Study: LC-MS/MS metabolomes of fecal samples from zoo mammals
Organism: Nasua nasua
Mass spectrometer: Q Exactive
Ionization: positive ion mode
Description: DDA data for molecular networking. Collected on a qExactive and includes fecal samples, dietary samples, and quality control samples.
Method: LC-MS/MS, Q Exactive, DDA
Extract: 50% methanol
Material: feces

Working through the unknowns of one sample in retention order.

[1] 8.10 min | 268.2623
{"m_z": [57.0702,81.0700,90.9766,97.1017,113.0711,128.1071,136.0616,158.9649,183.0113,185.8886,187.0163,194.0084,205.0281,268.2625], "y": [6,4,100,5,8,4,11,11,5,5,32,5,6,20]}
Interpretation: Composition C17H34NO+; not identified further. This scan alone may not settle the call. Much of the strong signal is not assigned to this ion.

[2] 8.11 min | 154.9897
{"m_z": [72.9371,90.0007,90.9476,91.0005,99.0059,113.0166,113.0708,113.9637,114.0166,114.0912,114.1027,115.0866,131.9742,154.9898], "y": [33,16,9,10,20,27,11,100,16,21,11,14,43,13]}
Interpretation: Probably not a sample metabolite as such: iron adduct ion, FeC4H7N2O+. Confidence 0.91.

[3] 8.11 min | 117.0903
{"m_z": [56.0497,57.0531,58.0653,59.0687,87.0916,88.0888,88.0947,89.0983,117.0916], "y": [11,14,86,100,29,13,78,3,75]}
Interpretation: Tentative composition C6H13O2+. May be an in-source fragment.

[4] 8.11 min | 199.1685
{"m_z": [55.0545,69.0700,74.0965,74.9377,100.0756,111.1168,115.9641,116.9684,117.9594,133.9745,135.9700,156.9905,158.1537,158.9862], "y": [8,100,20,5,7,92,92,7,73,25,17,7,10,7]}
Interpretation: Composition C12H23O2+; not identified further. Much of the strong signal is not assigned to this ion.

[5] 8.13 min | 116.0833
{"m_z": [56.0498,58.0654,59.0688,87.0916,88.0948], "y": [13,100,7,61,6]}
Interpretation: Small ions: 58.0654 C3H8N+, 56.0498 C3H6N+. No confident formula. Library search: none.

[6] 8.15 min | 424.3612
{"m_z": [57.0702,71.0856,80.9477,82.9450,85.1013,89.0596,117.8860,133.0856,183.9671,195.1234,239.1465,251.1601,357.1465,416.8194], "y": [18,17,5,4,7,100,3,55,3,4,5,4,7,4], "label": ["C4H9+","C5H11+","","","C6H13+","","","","","C8H19O5+","","","",""]}
Interpretation: [M+NH4]+ of C22H46O6; a weak lead is Laureth-5, CCCCCCCCCCCCOCCOCCOCCOCCOCCO or something close to it. Class: Organooxygen compounds. Confidence 0.67.
Ranked candidates for C22H46O6 [M+NH4]+: Laureth-5, CCCCCCCCCCCCOCCOCCOCCOCCOCCO, p=67%; CCCCCC(C)CCCCCOCCOCCOCCOCCOCCO, p=7%; CCCCCCCCC(C)CCOCCOCCOCCOCCOCCO, p=6%; CCCCCCC(C)CCCCOCCOCCOCCOCCOCCO, p=3%; not listed, p=17%

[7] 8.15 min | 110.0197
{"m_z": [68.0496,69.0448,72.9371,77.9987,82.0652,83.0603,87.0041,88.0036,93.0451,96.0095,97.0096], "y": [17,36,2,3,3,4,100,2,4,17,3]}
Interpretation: Probably not a sample metabolite as such: magnesium adduct ion, MgC2H4N3O+. This scan alone may not settle the call. Confidence 0.90.

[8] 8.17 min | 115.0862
{"m_z": [56.0498,58.0654,87.0916,115.0865], "y": [3,22,15,100], "label": ["C3H6N+ (loss of C2H5NO)","C3H8N+ (loss of C2H3NO)","C4H11N2+ (loss of CO)","C5H11N2O+ (precursor)"]}
Interpretation: [M+H]+ of C5H10N2O; best candidate, uncertain: 1,3-Dimethyl-2-imidazolidinone, CN1CCN(C)C1=O. Confidence 0.68.
Ranked candidates for C5H10N2O [M+H]+: 1,3-Dimethyl-2-imidazolidinone, CN1CCN(C)C1=O, p=68%; 1-methylpiperazin-2-one, CN1CCNCC1=O, p=7%; not listed, p=25%

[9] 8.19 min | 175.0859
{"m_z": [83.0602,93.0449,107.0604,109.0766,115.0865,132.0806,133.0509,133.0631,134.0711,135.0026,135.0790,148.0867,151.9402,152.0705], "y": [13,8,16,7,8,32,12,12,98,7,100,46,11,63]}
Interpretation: Precursor loses HNCO to 132.0806. Small ions: 134.0711 C7H8N3+, 133.0509 C6H5N4+, 132.0806 C9H10N+, 109.0766 C6H9N2+, 107.0604 C6H7N2+, 93.0449 C5H5N2+, 83.0602 C4H7N2+. No confident formula. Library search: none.

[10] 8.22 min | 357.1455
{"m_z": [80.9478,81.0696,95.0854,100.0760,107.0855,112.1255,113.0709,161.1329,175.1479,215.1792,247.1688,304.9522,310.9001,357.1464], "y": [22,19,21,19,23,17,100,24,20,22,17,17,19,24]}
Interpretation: Small ions: 161.1329 C12H17+, 113.0709 C5H9N2O+, 107.0855 C8H11+, 100.0760 C5H10NO+, 95.0854 C7H11+, 81.0696 C6H9+. Candidate ion formulas, none certain: C19H22ClN4O+ (57% of fragment height). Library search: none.

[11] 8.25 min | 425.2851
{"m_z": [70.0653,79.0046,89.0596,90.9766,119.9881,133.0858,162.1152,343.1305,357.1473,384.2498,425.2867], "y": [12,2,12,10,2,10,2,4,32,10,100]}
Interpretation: Small ions: 133.0858 C6H13O3+, 89.0596 C4H9O2+, 70.0653 C4H8N+. Possible markers: 133.0858 (polyethylene glycol unit), 89.0596 (polyethylene glycol unit), 70.0653 (proline immonium). No confident formula. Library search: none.

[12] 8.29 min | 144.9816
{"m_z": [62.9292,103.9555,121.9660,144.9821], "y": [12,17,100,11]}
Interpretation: Reads as inorganic or metal-containing ion. Confidence 0.80.

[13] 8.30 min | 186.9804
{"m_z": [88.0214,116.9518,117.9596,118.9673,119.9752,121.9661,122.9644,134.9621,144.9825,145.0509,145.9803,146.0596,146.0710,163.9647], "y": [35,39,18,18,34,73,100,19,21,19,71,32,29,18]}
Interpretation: Reads as inorganic or metal-containing ion. Confidence 0.80.

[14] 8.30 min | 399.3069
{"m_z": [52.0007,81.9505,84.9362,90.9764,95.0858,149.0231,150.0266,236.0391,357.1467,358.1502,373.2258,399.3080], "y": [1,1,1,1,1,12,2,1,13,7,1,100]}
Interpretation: Tentative composition C21H44NaO5+.

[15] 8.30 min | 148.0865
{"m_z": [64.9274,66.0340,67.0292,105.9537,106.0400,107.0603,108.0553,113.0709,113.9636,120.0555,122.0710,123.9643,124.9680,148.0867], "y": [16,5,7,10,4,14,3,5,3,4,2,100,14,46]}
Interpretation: Tentative composition C8H10N3+. Much of the strong signal is not assigned to this ion.

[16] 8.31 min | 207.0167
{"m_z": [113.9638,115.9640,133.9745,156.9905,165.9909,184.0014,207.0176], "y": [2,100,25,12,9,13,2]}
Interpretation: Reads as inorganic or metal-containing ion. Confidence 0.80.

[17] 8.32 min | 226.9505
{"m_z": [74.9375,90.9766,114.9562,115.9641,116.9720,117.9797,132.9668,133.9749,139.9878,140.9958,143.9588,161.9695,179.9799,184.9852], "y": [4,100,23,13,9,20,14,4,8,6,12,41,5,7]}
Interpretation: Reads as inorganic or metal-containing ion. Confidence 0.80.

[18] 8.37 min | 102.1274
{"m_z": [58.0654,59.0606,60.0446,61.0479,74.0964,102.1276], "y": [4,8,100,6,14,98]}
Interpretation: Composition C6H16N+; not identified further.

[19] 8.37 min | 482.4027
{"m_z": [89.0597,133.0859,177.1124,195.1221,239.1479,283.1743,359.1521], "y": [100,68,12,3,4,10,6], "label": ["","","","","C10H23O6+","C12H27O7+",""]}
Interpretation: Likely formula C25H52O7 ([M+NH4]+, ion C25H56NO7+). Class: Organooxygen compounds. Confidence 0.88.
Ranked candidates for C25H52O7 [M+NH4]+: CCCCCCCCCCCCCOCCOCCOCCOCCOCCOCCO, p=27%; CCCCCCCCCCCC(C)OCCOCCOCCOCCOCCOCCO (in silico), p=8%; not listed, p=65%

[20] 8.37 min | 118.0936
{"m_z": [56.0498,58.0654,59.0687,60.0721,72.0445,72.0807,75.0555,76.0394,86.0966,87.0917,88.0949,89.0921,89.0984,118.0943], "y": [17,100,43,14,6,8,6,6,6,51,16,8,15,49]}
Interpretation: No confident formula. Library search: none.

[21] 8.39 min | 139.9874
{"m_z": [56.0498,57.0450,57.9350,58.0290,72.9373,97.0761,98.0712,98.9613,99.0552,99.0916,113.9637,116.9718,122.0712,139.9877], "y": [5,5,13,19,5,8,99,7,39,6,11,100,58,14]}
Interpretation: Reads as inorganic or metal-containing ion. This scan alone may not settle the call. Confidence 0.78.

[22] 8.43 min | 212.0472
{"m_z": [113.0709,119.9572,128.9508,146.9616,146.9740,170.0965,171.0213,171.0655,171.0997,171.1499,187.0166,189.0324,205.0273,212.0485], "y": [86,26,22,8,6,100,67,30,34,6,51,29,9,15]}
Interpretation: Probably not a sample metabolite as such: iron adduct ion, FeC7H14N3O+. This scan alone may not settle the call. Confidence 0.92.

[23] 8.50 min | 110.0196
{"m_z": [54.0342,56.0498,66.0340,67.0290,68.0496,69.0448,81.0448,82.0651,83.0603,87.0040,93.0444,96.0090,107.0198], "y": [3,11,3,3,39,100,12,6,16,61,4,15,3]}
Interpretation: Probably not a sample metabolite as such: magnesium adduct ion, MgC2H4N3O+. This scan alone may not settle the call. Confidence 0.90.

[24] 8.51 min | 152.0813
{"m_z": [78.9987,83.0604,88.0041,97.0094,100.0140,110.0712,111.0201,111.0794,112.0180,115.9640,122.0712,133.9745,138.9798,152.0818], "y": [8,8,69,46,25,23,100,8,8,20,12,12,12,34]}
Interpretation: Composition C7H10N3O+; not identified further. This scan alone may not settle the call. Much of the strong signal is not assigned to this ion.

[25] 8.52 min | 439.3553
{"m_z": [89.0595,95.0855,109.1012,121.1013,133.0861,133.1010,147.1170,189.1639,191.1793,203.1796,205.1943,217.1949,357.1466,371.1633], "y": [33,9,8,15,21,10,8,25,60,74,8,9,100,10], "label": ["","C7H11+","C8H13+","C9H13+","","C10H13+","C11H15+","C14H21+","C14H23+","C15H23+","C15H25+","C16H25+","",""]}
Interpretation: Composition C30H47O2+; not identified further. Confidence 1.00.
Ranked candidates: Oleanolic acid, CC1(C)CCC2(C(=O)O)CCC3(C)C(=CCC4C5(C)CCC(O)C(C)(C)C5CCC43C)C2C1 as [M+H-H2O]+, p=17%; CC(C)C1=C2CCC3(C)C(CCC4C5C6OC(=O)C5(CCC6(C)C)CCC43C)C2(C)CC1 as [M+H]+, p=6%; Ursolic acid (Malol), CC1CC(C(=O)O)C2CCC3(C)C(=CCC4C5(C)CCC(O)C(C)(C)C5CCC43C)C2C1C as [M+H-H2O]+, p=5%; CC1(C)CCC2(C(=O)O)CCC3(C)C(=CCC4C5(C)CC=CC(C)(C)C5CCC43C)C2C1 as [M+H]+, p=4%; Dulcioic acid, CC1C(C(=O)O)CCC2(C)CCC3(C)C(=CCC4C5(C)CCC(O)C(C)(C)C5CCC43C)C12 as [M+H-H2O]+, p=4%; not listed, p=64%

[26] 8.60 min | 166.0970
{"m_z": [81.0446,83.0238,83.0603,97.0757,107.0602,122.0715,123.0666,124.0507,124.0869,125.0709,125.0821,125.0905,148.0868,166.0973], "y": [5,6,19,6,5,8,14,7,100,6,13,7,11,44], "label": ["C4H5N2+ (loss of C4H7NO)","C3H3N2O+ (loss of C5H9N)","C4H7N2+ (loss of C4H5NO)","C5H9N2+ (loss of C3H3NO)","C6H7N2+ (loss of C2H5NO)","C6H8N3+ (loss of C2H4O)","","C5H6N3O+ (loss of C3H6)","C6H10N3+ (loss of C2H2O)","C6H9N2O+ (loss of C2H3N)","","","C8H10N3+ (loss of H2O)","C8H12N3O+ (precursor)"]}
Interpretation: Likely formula C8H11N3O ([M+H]+, ion C8H12N3O+). Confidence 0.86.
Ranked candidates for C8H11N3O [M+H]+: N-(2,5-dimethylpyrimidin-4-yl)acetamide, CC(=O)Nc1nc(C)ncc1C (in silico), p=9%; CC(=O)Nc1cnc(C)nc1C (in silico), p=4%; CC(=O)Nc1nc(C)cnc1C (in silico), p=4%; not listed, p=83%

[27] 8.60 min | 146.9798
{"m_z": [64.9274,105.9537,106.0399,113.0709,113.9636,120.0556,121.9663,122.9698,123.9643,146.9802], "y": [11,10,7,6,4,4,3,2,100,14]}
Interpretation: Probably not a sample metabolite as such: magnesium adduct ion, MgC2H4N2O2Cl+. Confidence 0.69.

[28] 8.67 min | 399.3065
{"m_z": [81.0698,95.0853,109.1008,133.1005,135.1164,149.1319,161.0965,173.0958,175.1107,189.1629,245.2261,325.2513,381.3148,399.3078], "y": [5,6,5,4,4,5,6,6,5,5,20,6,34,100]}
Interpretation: Small ions: 149.1319 C11H17+, 135.1164 C10H15+, 133.1005 C10H13+, 109.1008 C8H13+, 95.0853 C7H11+, 81.0698 C6H9+. No confident formula. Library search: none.

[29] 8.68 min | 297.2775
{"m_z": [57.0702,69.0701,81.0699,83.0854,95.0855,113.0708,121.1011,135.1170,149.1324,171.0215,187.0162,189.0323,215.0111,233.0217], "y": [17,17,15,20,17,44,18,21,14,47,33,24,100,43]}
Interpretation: Composition C19H37O2+; not identified further. Much of the strong signal is not assigned to this ion.
